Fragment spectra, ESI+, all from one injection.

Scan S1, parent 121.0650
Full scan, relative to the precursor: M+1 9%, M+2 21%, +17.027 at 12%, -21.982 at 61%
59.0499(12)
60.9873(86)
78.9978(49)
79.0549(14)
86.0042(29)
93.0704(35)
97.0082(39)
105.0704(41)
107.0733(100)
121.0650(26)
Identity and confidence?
Best ion formula, uncertain: C8H9O+. This spectrum alone may not be enough to confirm it. Some main peaks are unassigned, so the spectrum may be mixed. RT = 2.3 min Energy setting: 30.

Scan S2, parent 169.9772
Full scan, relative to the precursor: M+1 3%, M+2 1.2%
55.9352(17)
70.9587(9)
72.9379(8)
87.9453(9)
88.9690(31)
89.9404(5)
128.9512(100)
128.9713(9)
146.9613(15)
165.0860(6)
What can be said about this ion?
Likely inorganic or metal-containing ion. Estimated probability 0.80. RT = 2.0 min Energy setting: 30.

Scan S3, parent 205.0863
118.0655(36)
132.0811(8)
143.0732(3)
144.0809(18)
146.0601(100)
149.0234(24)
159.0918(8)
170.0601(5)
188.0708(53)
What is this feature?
Ion formula C12H13O3+; adduct and structure open. A better scan would help confirm this. Some main peaks are unassigned, so the spectrum may be mixed. The spectrum may be mixed. RT = 2.0 min Energy setting: 30.

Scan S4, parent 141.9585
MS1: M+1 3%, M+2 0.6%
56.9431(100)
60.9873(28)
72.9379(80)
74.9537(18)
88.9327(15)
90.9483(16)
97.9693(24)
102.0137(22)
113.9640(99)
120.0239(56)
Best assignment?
Likely inorganic or metal-containing ion. Estimated probability 0.80. RT = 2.1 min Energy setting: 30.

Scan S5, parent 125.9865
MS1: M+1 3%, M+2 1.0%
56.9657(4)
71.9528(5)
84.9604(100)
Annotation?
Likely inorganic or metal-containing ion. Estimated probability 0.80. RT = 2.2 min Energy setting: 30.

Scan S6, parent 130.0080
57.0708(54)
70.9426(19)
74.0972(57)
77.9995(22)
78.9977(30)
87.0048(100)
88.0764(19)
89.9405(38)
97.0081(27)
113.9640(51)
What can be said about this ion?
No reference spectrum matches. Formula: undetermined. The spectrum may be mixed. RT = 2.2 min Energy setting: 30.

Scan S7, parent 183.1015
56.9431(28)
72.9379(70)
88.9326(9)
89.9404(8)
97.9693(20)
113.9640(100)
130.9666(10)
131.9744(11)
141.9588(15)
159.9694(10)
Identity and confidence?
Likely inorganic or metal-containing ion. Estimated probability 0.80. The spectrum may be mixed. RT = 2.3 min Energy setting: 30.

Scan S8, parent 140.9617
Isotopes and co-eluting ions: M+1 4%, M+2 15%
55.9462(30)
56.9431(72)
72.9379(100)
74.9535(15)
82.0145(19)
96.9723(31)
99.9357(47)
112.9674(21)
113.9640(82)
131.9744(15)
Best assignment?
Likely inorganic or metal-containing ion. Estimated probability 0.80. RT = 2.2 min Energy setting: 30.

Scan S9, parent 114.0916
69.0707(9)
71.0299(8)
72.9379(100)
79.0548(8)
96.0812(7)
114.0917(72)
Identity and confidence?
Best ion formula, uncertain: C6H12NO+. Some main peaks are unassigned, so the spectrum may be mixed. The spectrum may be mixed. RT = 2.1 min Energy setting: 30.

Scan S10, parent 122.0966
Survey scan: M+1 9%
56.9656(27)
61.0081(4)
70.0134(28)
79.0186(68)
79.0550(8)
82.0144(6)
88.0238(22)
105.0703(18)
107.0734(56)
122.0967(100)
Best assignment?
C8H12N+; most likely C8H11N as [M+H]+. No structure assigned. RT = 2.3 min Energy setting: 30.

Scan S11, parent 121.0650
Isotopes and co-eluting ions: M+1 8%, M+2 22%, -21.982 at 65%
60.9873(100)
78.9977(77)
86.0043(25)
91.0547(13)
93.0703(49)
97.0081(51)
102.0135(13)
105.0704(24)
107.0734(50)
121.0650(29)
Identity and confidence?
Best ion formula, uncertain: C8H9O+. This spectrum alone may not be enough to confirm it. Some main peaks are unassigned, so the spectrum may be mixed. RT = 2.0 min Energy setting: 30.

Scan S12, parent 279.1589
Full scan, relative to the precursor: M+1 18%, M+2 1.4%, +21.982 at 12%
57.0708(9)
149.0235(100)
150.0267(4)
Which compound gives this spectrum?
Tentatively Dibutyl phthalate, CCCCOC(=O)c1ccccc1C(=O)OCCCC or a related isomer (C16H22O4, [M+H]+). Class: Benzene and substituted derivatives. Estimated probability 0.68. RT = 1.9 min Energy setting: 30.
Annotated peaks: 57.0708: C4H9+; 149.0235: C8H5O3+
Candidates for C16H22O4 [M+H]+, with the chance of each: 0.68 Dibutyl phthalate, CCCCOC(=O)c1ccccc1C(=O)OCCCC; 0.09 Diisobutyl phthalate, CC(C)COC(=O)c1ccccc1C(=O)OCC(C)C; 0.23 not listed

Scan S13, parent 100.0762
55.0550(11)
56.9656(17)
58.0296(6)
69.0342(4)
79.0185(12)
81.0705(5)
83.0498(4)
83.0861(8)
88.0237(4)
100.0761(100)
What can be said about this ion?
Best ion formula, uncertain: C5H10NO+. The spectrum may be mixed. RT = 2.3 min Energy setting: 30.

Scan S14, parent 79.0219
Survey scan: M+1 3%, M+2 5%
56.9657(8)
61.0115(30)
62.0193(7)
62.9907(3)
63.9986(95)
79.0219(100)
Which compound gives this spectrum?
Best ion formula, uncertain: C2H7OS+. Estimated probability 0.90. RT = 2.2 min Energy setting: 30.
Annotated peaks: 61.0115: C2H5S+ (H2O lost); 79.0219: precursor
Candidates for C2H6OS [M+H]+, with the chance of each: 0.41 Dimethyl sulfoxide, C[S+](C)[O-]; 0.04 2-Mercaptoethanol, OCCS; 0.55 not listed

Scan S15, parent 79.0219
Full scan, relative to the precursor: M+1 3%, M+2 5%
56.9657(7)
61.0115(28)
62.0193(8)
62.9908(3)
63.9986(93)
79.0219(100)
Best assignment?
Best ion formula, uncertain: C2H7OS+. Estimated probability 0.90. RT = 1.9 min Energy setting: 30.
Annotated peaks: 61.0115: C2H5S+ (H2O lost); 79.0219: precursor
Candidates for C2H6OS [M+H]+, with the chance of each: 0.41 Dimethyl sulfoxide, C[S+](C)[O-]; 0.04 2-Mercaptoethanol, OCCS; 0.55 not listed

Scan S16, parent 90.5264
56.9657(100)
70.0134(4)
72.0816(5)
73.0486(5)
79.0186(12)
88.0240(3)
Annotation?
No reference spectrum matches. Formula: undetermined. RT = 2.1 min Energy setting: 30.

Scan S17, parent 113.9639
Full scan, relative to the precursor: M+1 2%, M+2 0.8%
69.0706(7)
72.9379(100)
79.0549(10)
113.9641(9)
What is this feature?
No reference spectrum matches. Formula: undetermined. RT = 2.1 min Energy setting: 30.

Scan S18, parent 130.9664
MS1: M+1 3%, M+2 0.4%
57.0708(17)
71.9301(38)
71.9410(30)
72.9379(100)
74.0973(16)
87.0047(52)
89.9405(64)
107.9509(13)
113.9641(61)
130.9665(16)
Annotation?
Likely inorganic or metal-containing ion. Estimated probability 0.80. RT = 2.1 min Energy setting: 30.

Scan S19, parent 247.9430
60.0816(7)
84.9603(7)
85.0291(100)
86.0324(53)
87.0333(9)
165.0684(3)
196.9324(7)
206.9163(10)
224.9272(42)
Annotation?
Likely inorganic or metal-containing ion. A better scan would help confirm this. Estimated probability 0.78. The spectrum may be mixed. RT = 2.2 min Energy setting: 30.

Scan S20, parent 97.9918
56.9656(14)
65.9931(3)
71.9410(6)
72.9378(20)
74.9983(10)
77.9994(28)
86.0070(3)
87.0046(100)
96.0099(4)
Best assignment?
Reads as magnesium adduct ion (MgC2H4NS+). A better scan would help confirm this. Estimated probability 0.89. The spectrum may be mixed. RT = 2.3 min Energy setting: 30.

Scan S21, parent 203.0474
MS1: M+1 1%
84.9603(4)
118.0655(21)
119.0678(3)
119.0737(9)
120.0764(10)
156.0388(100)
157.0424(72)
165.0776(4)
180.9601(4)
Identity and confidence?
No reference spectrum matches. Formula: undetermined. Precursor loses CH2O2 to 157.0424. RT = 2.0 min Energy setting: 30.

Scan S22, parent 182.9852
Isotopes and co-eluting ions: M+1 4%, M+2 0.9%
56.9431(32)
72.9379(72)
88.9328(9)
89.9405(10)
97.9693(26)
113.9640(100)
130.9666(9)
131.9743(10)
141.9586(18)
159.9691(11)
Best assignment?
Likely inorganic or metal-containing ion. Estimated probability 0.80. RT = 2.3 min Energy setting: 30.

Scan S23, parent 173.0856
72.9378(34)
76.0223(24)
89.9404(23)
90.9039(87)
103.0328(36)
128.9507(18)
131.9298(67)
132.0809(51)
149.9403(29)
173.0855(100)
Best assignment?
Best ion formula, uncertain: C6H13N4S+. Some main peaks are unassigned, so the spectrum may be mixed. The spectrum may be mixed. RT = 1.9 min Energy setting: 30.

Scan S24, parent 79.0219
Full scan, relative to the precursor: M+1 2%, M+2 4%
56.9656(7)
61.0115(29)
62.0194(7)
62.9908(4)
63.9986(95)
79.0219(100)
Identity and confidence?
Best ion formula, uncertain: C2H7OS+. Estimated probability 0.90. RT = 2.3 min Energy setting: 30.
Annotated peaks: 61.0115: C2H5S+ (H2O lost); 79.0219: precursor
Candidates for C2H6OS [M+H]+, with the chance of each: 0.41 Dimethyl sulfoxide, C[S+](C)[O-]; 0.04 2-Mercaptoethanol, OCCS; 0.55 not listed

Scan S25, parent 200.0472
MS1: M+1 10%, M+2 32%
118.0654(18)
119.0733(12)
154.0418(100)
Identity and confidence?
[M+H]+ of C9H10ClNO2, probably Fenclonine, NC(Cc1ccc(Cl)cc1)C(=O)O. Class: Carboxylic acids and derivatives. Estimated probability 0.87. RT = 2.0 min Energy setting: 30.
Annotated peaks: 118.0654: C8H8N+ (CH3ClO2 lost); 119.0733: C8H9N+•; 154.0418: C8H9ClN+ (CH2O2 lost)
Candidates for C9H10ClNO2 [M+H]+, with the chance of each: 0.87 Fenclonine, NC(Cc1ccc(Cl)cc1)C(=O)O; 0.13 not listed

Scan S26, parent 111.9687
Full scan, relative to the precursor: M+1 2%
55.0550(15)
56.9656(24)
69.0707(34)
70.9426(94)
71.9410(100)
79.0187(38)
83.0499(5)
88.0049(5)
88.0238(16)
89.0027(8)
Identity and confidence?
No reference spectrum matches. Formula: undetermined. RT = 2.2 min Energy setting: 30.

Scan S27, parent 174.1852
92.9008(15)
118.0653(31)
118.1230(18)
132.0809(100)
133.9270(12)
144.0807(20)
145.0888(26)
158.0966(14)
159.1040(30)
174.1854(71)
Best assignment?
Best ion formula, uncertain: C10H24NO+. The spectrum may be mixed. RT = 2.1 min Energy setting: 30.

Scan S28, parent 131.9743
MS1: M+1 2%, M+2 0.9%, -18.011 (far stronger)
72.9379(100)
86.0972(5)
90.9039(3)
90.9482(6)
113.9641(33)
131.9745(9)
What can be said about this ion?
Likely inorganic or metal-containing ion. Estimated probability 0.80. RT = 2.2 min Energy setting: 30.

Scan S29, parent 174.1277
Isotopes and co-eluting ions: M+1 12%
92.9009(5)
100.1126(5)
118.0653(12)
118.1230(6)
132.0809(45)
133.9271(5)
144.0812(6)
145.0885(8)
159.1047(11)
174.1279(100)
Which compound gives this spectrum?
[M+H]+ of C12H15N, probably 2,2,4-Trimethyl-1,2-dihydroquinoline, CC1=CC(C)(C)Nc2ccccc21. Class: Quinolines and derivatives. Estimated probability 0.86. RT = 2.2 min Energy setting: 30.
Annotated peaks: 118.0653: C8H8N+ (C4H8 lost); 132.0809: C9H10N+ (C3H6 lost); 144.0812: C10H10N+ (C2H6 lost); 145.0885: C10H11N+•; 159.1047: C11H13N+•; 174.1279: precursor
Candidates for C12H15N [M+H]+, with the chance of each: 0.86 2,2,4-Trimethyl-1,2-dihydroquinoline, CC1=CC(C)(C)Nc2ccccc21; 0.14 not listed

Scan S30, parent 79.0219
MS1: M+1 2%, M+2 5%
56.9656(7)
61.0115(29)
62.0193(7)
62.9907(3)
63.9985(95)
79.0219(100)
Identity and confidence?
Best ion formula, uncertain: C2H7OS+. Estimated probability 0.90. RT = 2.0 min Energy setting: 30.
Annotated peaks: 61.0115: C2H5S+ (H2O lost); 79.0219: precursor
Candidates for C2H6OS [M+H]+, with the chance of each: 0.41 Dimethyl sulfoxide, C[S+](C)[O-]; 0.04 2-Mercaptoethanol, OCCS; 0.55 not listed

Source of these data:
Organism or sample type: Homo sapiens
MS platform: Thermo Q Exactive Orbitrap
Material: cultured cells
Strain: T24 bladder cancer cell line
Time: 24 h
Method: positive mode, reversed phase
Treatment: normoxia (control)
Sample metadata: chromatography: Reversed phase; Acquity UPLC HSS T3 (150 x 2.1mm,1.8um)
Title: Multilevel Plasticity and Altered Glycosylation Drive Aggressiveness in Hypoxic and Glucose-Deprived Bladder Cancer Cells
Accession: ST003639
